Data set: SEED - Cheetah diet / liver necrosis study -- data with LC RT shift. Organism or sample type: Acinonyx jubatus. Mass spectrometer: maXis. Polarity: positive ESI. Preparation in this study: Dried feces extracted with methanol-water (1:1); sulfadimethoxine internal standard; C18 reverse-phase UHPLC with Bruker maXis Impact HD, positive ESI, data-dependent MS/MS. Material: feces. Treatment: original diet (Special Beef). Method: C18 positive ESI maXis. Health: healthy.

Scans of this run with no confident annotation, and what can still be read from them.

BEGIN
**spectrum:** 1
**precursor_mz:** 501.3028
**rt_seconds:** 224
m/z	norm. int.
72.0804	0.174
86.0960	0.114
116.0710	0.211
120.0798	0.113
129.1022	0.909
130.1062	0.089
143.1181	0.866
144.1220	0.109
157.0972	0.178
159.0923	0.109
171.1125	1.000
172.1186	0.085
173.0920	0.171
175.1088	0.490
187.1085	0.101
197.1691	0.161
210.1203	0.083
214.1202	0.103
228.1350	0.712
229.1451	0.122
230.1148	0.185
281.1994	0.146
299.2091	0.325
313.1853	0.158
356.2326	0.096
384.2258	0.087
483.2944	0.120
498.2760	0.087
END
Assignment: Neutral losses: H2O to 483.2944. C22H41N6O7+; most likely C22H40N6O7 as [M+H]+. No structure assigned. (p = 0.90)

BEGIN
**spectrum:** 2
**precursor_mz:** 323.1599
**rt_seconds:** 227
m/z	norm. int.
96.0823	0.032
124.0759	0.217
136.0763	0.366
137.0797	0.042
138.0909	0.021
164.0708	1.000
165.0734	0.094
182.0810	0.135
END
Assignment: Tentative composition C16H23N2O5+. (p = 0.51)

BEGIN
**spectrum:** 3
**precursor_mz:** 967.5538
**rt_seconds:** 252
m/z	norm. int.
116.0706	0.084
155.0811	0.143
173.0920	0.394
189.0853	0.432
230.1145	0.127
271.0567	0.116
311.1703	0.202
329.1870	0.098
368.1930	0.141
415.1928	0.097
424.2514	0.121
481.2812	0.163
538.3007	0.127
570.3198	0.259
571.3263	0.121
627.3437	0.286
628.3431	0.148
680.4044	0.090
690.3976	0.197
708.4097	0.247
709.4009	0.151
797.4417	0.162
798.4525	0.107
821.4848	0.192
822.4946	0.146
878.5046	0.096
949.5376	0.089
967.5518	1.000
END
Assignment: Fragments with one fitting formula: 116.0706 C5H10NO2+.
